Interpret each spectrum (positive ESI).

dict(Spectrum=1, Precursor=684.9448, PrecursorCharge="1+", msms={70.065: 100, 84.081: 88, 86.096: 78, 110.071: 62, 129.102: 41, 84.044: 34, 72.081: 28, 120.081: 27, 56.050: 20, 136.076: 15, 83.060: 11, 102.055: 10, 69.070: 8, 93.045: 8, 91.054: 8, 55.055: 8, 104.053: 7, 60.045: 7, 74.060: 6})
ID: By mass alone: 136.076 C8H10NO+, 129.102 C6H13N2O+, 120.081 C8H10N+, 110.071 C5H8N3+, 102.055 C4H8NO2+, 93.045 C5H5N2+, 91.054 C7H7+, 86.096 C5H12N+, 84.081 C5H10N+, 84.044 C4H6NO+, 83.060 C4H7N2+, 74.060 C3H8NO+, 72.081 C4H10N+, 70.065 C4H8N+, 69.070 C5H9+, 60.045 C2H6NO+, 56.050 C3H6N+, 55.055 C4H7+. Commonly read as 136.076 (tyrosine immonium), 120.081 (phenylalanine immonium), 110.071 (histidine immonium), though other structures fit. No confident formula. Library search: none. tR 6.1 min.

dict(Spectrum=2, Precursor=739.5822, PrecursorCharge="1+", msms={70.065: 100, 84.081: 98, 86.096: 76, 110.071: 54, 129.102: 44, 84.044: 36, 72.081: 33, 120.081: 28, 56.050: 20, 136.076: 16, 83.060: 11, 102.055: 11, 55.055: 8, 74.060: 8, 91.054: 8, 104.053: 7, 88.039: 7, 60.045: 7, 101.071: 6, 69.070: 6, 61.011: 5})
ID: By mass alone: 136.076 C8H10NO+, 129.102 C6H13N2O+, 120.081 C8H10N+, 110.071 C5H8N3+, 102.055 C4H8NO2+, 101.071 C4H9N2O+, 91.054 C7H7+, 88.039 C3H6NO2+, 86.096 C5H12N+, 84.081 C5H10N+, 84.044 C4H6NO+, 83.060 C4H7N2+, 74.060 C3H8NO+, 72.081 C4H10N+, 70.065 C4H8N+, 69.070 C5H9+, 60.045 C2H6NO+, 56.050 C3H6N+, 55.055 C4H7+. Commonly read as 136.076 (tyrosine immonium), 120.081 (phenylalanine immonium), 110.071 (histidine immonium), though other structures fit. Ranked ion formulas (unconfirmed): C42H79N2O8+ (90% of fragment height). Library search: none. tR 6.2 min.

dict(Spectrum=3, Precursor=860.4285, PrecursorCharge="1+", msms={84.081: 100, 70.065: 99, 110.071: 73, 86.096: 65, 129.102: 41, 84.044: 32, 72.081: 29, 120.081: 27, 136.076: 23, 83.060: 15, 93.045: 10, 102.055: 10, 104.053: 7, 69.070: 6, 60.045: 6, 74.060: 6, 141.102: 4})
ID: By mass alone: 136.076 C8H10NO+, 129.102 C6H13N2O+, 120.081 C8H10N+, 110.071 C5H8N3+, 102.055 C4H8NO2+, 93.045 C5H5N2+, 86.096 C5H12N+, 84.081 C5H10N+, 84.044 C4H6NO+, 83.060 C4H7N2+, 74.060 C3H8NO+, 72.081 C4H10N+, 70.065 C4H8N+, 69.070 C5H9+, 60.045 C2H6NO+. Commonly read as 136.076 (tyrosine immonium), 120.081 (phenylalanine immonium), 110.071 (histidine immonium), though other structures fit. No confident formula. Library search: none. tR 6.3 min.

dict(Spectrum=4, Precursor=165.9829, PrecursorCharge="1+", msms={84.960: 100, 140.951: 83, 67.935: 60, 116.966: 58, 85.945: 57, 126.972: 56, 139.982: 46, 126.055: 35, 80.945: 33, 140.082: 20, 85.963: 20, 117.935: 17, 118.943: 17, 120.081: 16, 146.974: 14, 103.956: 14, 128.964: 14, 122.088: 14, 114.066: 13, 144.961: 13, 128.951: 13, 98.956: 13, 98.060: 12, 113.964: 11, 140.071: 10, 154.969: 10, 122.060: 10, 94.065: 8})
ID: Likely inorganic or metal-containing ion. tR 6.4 min.

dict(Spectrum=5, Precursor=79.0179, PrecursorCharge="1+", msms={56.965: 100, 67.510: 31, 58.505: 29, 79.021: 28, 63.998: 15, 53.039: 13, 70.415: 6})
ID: Ion formula probably C5H3O+. Possibly formed in the source. Much of the strong signal is not assigned to this ion. tR 6.7 min.

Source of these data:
Source: Mus musculus
MS platform: Q Exactive
Study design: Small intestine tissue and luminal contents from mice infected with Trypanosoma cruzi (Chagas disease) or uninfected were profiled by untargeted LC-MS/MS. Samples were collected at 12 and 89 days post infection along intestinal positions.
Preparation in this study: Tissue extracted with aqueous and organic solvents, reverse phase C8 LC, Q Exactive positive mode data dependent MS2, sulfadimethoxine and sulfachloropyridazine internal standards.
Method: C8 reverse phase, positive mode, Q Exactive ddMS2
Treatment: uninfected control
Time: 89 days post infection
Material: small intestine tissue
Setting: jejunum
Health: healthy
Distance from anus: 25 cm
Project: Mice GIMap Small-Intestine Positive
